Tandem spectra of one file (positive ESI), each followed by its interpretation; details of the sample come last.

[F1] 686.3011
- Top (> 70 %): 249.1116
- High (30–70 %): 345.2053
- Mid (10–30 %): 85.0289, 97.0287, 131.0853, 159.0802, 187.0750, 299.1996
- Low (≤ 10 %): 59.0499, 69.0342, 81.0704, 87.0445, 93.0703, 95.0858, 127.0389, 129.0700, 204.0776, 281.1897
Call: Ion C32H48NO15+, likely [M+NH4]+ of C32H44O15; structure open. (p = 0.83). CE 27.5.
Peak assignments: 345.2053: C21H29O4+; 281.1897: C20H25O+; 249.1116: C14H17O4+; 187.0750: C12H11O2+; 159.0802: C11H11O+; 131.0853: C10H11+; 129.0700: C10H9+; 127.0389: C6H7O3+; 97.0287: C5H5O2+; 95.0858: C7H11+; 93.0703: C7H9+; 87.0445: C4H7O2+; 85.0289: C4H5O2+; 81.0704: C6H9+; 69.0342: C4H5O+; 59.0499: C3H7O+

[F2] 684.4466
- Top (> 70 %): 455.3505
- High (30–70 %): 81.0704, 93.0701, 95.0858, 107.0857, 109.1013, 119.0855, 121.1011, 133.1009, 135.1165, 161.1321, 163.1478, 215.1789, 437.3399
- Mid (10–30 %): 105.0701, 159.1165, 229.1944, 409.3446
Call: Ion formula probably C40H62NO8+. (p = 0.83). CE 27.5.
Peak assignments: 229.1944: C17H25+; 215.1789: C16H23+; 163.1478: C12H19+; 161.1321: C12H17+; 159.1165: C12H15+; 135.1165: C10H15+; 133.1009: C10H13+; 121.1011: C9H13+; 119.0855: C9H11+; 109.1013: C8H13+; 107.0857: C8H11+; 105.0701: C8H9+; 95.0858: C7H11+; 93.0701: C7H9+; 81.0704: C6H9+

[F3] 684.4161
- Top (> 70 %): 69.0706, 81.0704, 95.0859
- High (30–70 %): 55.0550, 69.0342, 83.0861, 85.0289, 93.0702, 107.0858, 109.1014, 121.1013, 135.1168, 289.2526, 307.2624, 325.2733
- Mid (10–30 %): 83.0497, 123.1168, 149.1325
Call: Small ions: 149.1325 C11H17+, 135.1168 C10H15+, 123.1168 C9H15+, 121.1013 C9H13+, 109.1014 C8H13+, 107.0858 C8H11+, 95.0859 C7H11+, 93.0702 C7H9+, 85.0289 C4H5O2+, 83.0861 C6H11+, 83.0497 C5H7O+, 81.0704 C6H9+. Formula: undetermined. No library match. CE 27.5.

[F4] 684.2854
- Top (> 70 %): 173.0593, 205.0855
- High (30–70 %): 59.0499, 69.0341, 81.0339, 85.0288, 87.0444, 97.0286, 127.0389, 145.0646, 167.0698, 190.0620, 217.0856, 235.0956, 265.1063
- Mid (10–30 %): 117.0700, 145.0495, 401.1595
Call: Ion C32H46NO15+, likely [M+NH4]+ of C32H42O15; structure open. Likely class: Lignan glycosides. (p = 0.83). CE 27.5.
Peak assignments: 401.1595: C22H25O7+; 265.1063: C14H17O5+; 217.0856: C13H13O3+; 205.0855: C12H13O3+; 190.0620: C11H10O3+•; 173.0593: C11H9O2+; 167.0698: C9H11O3+; 145.0646: C10H9O+; 145.0495: C6H9O4+; 127.0389: C6H7O3+; 117.0700: C9H9+; 97.0286: C5H5O2+; 87.0444: C4H7O2+; 85.0288: C4H5O2+; 81.0339: C5H5O+; 69.0341: C4H5O+; 59.0499: C3H7O+
Structure candidates for C32H42O15 [M+NH4]+, most likely first: COc1ccc(C2OCC3C(c4ccc(OC5OC(COC6OC(CO)C(O)C6O)C(O)C(O)C5O)c(OC)c4)OCC23)cc1OC: 14%; COc1cc(C2OCC3C(c4ccc(OC5OC(CO)C(O)C(O)C5OC5OC(C)C(O)C(O)C5O)c(OC)c4)OCC23)ccc1O: 11%; COc1ccc(C2OCC3C(c4ccc(OC)c(OC5OC(COC6OCC(O)C(O)C6O)C(O)C(O)C5O)c4)OCC23)cc1OC: 7%; COc1ccc(C2OCC3C(c4ccc(OC5OC(COC6OCC(O)C(O)C6O)C(O)C(O)C5O)c(OC)c4)OCC23)cc1OC: 7%; COc1cccc(C2OCC3C(c4ccc(OC5OC(COC6OC(CO)C(O)C(O)C6O)C(O)C(O)C5O)c(OC)c4)OCC23)c1 (in silico): 3%; none of these: 58%

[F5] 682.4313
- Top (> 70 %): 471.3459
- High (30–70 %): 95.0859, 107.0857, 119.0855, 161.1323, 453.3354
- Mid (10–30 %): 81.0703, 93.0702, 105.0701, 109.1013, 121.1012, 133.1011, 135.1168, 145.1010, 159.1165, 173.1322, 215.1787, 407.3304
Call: Ion formula probably C40H60NO8+. Likely class: Prenol lipids. (p = 0.83). CE 27.5.
Peak assignments: 471.3459: C30H47O4+; 453.3354: C30H45O3+; 407.3304: C29H43O+; 215.1787: C16H23+; 173.1322: C13H17+; 161.1323: C12H17+; 159.1165: C12H15+; 145.1010: C11H13+; 135.1168: C10H15+; 133.1011: C10H13+; 121.1012: C9H13+; 119.0855: C9H11+; 109.1013: C8H13+; 107.0857: C8H11+; 105.0701: C8H9+; 95.0859: C7H11+; 93.0702: C7H9+; 81.0703: C6H9+

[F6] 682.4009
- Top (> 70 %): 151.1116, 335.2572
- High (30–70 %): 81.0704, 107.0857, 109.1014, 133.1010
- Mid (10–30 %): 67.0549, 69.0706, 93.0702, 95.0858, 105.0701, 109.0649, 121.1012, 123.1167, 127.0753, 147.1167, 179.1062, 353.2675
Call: Ion C32H60NO14+, likely [M+NH4]+ of C32H56O14; structure open. (p = 0.76). CE 27.5.
Peak assignments: 335.2572: C21H35O3+; 179.1062: C11H15O2+; 151.1116: C10H15O+; 147.1167: C11H15+; 133.1010: C10H13+; 127.0753: C7H11O2+; 123.1167: C9H15+; 121.1012: C9H13+; 109.1014: C8H13+; 109.0649: C7H9O+; 107.0857: C8H11+; 105.0701: C8H9+; 95.0858: C7H11+; 93.0702: C7H9+; 81.0704: C6H9+; 69.0706: C5H9+; 67.0549: C5H7+

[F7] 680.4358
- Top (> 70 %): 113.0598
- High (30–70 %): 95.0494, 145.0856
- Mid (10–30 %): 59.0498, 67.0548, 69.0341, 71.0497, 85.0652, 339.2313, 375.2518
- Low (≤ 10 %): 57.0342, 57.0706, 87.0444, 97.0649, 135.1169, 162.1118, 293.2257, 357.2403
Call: Tentatively COC1CC(OC2C(C)OC(OC3CCC4(C)C(CCC5C4CCC4(C)C(C6=CC(=O)OC6)CCC54O)C3)CC2OC)OC(C)C1O (C37H58O10, [M+NH4]+). Likely class: Steroids and steroid derivatives. (p = 0.65). CE 27.5.
Peak assignments: 339.2313: C23H31O2+; 145.0856: C7H13O3+; 113.0598: C6H9O2+; 97.0649: C6H9O+; 95.0494: C6H7O+; 87.0444: C4H7O2+; 85.0652: C5H9O+; 71.0497: C4H7O+; 69.0341: C4H5O+; 67.0548: C5H7+; 59.0498: C3H7O+; 57.0706: C4H9+
Structure candidates for C37H58O10 [M+NH4]+, most likely first: COC1CC(OC2C(C)OC(OC3CCC4(C)C(CCC5C4CCC4(C)C(C6=CC(=O)OC6)CCC54O)C3)CC2OC)OC(C)C1O: 65%; COC1CC(OC2CCC3(C)C(CCC4C3CCC3(C)C(C5=CC(=O)OC5)CCC43O)C2)OC(C)C1OC1CC(O)C(O)C(CO)C1 (in silico): 3%; none of these: 32%

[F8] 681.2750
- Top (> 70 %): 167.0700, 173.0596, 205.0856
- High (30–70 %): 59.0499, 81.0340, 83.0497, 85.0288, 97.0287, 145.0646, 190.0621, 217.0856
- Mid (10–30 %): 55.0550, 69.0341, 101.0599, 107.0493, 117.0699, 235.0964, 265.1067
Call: Ion formula probably C33H45O15+. (p = 0.83). CE 27.5.
Peak assignments: 265.1067: C14H17O5+; 235.0964: C13H15O4+; 217.0856: C13H13O3+; 205.0856: C12H13O3+; 190.0621: C11H10O3+•; 173.0596: C11H9O2+; 167.0700: C9H11O3+; 145.0646: C10H9O+; 117.0699: C9H9+; 107.0493: C7H7O+; 101.0599: C5H9O2+; 97.0287: C5H5O2+; 85.0288: C4H5O2+; 83.0497: C5H7O+; 81.0340: C5H5O+; 69.0341: C4H5O+; 59.0499: C3H7O+; 55.0550: C4H7+

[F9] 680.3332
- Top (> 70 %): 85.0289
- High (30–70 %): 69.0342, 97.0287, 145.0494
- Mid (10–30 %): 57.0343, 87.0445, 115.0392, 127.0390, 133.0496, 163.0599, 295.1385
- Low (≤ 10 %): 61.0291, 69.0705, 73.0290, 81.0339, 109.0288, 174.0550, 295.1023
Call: Small ions: 145.0494 C6H9O4+, 133.0496 C5H9O4+, 127.0390 C6H7O3+, 115.0392 C5H7O3+, 109.0288 C6H5O2+, 97.0287 C5H5O2+, 87.0445 C4H7O2+, 85.0289 C4H5O2+, 81.0339 C5H5O+, 73.0290 C3H5O2+. Formula: undetermined. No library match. CE 27.5.

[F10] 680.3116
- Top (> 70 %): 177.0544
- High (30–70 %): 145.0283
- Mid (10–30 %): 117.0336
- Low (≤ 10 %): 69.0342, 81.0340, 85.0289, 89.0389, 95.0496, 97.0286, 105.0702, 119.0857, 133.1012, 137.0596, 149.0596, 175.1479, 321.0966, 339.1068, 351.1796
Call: Tentative formulas, best first: C30H50NO16+ 0.89. If right, neutral C30H46O16, [M+NH4]+. Assuming C30H50NO16+: peaks explained: 351.1796 C19H27O6+, 339.1068 C16H19O8+, 177.0544 C10H9O3+, 175.1479 C13H19+, 149.0596 C9H9O2+, 145.0283 C9H5O2+, 137.0596 C8H9O2+, 117.0336 C8H5O+, 85.0289 C4H5O2+, 81.0340 C5H5O+, 69.0342 C4H5O+. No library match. CE 27.5.

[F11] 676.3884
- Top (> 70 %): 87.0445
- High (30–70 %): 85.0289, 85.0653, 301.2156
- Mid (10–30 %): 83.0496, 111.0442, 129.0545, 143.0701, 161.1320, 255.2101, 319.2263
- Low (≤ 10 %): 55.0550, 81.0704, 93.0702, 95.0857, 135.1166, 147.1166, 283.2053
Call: Small ions: 161.1320 C12H17+, 147.1166 C11H15+, 143.0701 C7H11O3+, 135.1166 C10H15+, 129.0545 C6H9O3+, 111.0442 C6H7O2+, 95.0857 C7H11+, 93.0702 C7H9+, 87.0445 C4H7O2+, 85.0653 C5H9O+, 85.0289 C4H5O2+, 83.0496 C5H7O+, 81.0704 C6H9+. Tentative formulas, best first: C33H58NO13+ 0.22. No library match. CE 27.5.

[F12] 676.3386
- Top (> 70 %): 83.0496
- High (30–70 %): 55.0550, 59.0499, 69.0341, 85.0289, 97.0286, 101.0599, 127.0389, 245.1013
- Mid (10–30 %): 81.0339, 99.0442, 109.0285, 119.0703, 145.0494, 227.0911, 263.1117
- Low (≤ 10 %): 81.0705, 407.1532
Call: Ion formula probably C28H54NO17+. (p = 0.71). CE 27.5.
Peak assignments: 245.1013: C11H17O6+; 227.0911: C11H15O5+; 145.0494: C6H9O4+; 127.0389: C6H7O3+; 119.0703: C5H11O3+; 109.0285: C6H5O2+; 101.0599: C5H9O2+; 99.0442: C5H7O2+; 97.0286: C5H5O2+; 85.0289: C4H5O2+; 83.0496: C5H7O+; 81.0705: C6H9+; 81.0339: C5H5O+; 69.0341: C4H5O+; 59.0499: C3H7O+; 55.0550: C4H7+

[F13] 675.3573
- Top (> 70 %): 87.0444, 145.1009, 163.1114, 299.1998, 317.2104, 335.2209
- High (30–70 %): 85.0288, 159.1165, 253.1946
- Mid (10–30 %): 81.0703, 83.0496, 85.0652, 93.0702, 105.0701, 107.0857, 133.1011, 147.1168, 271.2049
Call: Ion formula probably C33H55O14+. (p = 0.66). CE 27.5.
Peak assignments: 335.2209: C20H31O4+; 317.2104: C20H29O3+; 299.1998: C20H27O2+; 271.2049: C19H27O+; 253.1946: C19H25+; 163.1114: C11H15O+; 159.1165: C12H15+; 147.1168: C11H15+; 145.1009: C11H13+; 133.1011: C10H13+; 107.0857: C8H11+; 105.0701: C8H9+; 93.0702: C7H9+; 87.0444: C4H7O2+; 85.0652: C5H9O+; 85.0288: C4H5O2+; 83.0496: C5H7O+; 81.0703: C6H9+

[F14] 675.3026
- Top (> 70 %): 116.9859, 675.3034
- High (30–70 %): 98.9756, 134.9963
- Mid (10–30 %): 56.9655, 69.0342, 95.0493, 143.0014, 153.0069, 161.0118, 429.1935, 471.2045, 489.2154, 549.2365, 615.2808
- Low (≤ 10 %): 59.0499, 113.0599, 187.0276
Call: Mass differences fit C2H4O2 to 615.2808. Small ions: 113.0599 C6H9O2+, 95.0493 C6H7O+. Formula: undetermined. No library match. CE 27.5.

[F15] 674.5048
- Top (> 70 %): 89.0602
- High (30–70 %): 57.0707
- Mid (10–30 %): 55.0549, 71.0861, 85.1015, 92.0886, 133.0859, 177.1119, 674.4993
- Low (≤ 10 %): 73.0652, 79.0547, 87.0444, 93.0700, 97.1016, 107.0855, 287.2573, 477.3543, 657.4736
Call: Tentatively CCCCCCCCCCCOCCOCCOCCOCCOCCOCCOCCOCCOCCOCCOCCO or a related isomer (C33H68O12, [M+NH4]+). Likely class: Organooxygen compounds. (p = 0.64). CE 27.5.
Peak assignments: 674.4993: precursor; 287.2573: C17H35O3+; 177.1119: C8H17O4+; 133.0859: C6H13O3+; 107.0855: C8H11+; 97.1016: C7H13+; 93.0700: C7H9+; 89.0602: C4H9O2+; 87.0444: C4H7O2+; 85.1015: C6H13+; 79.0547: C6H7+; 73.0652: C4H9O+; 71.0861: C5H11+; 57.0707: C4H9+; 55.0549: C4H7+
Structure candidates for C33H68O12 [M+NH4]+, most likely first: CCCCCCCCCCCOCCOCCOCCOCCOCCOCCOCCOCCOCCOCCOCCO: 64%; none of these: 36%

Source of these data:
Organism listed for the study: Crataegus pinnatifida
MS platform: Q Exactive
Dataset: Reference metabolome of Crataegus pinnatifida, several tissues, redundant spectra removed
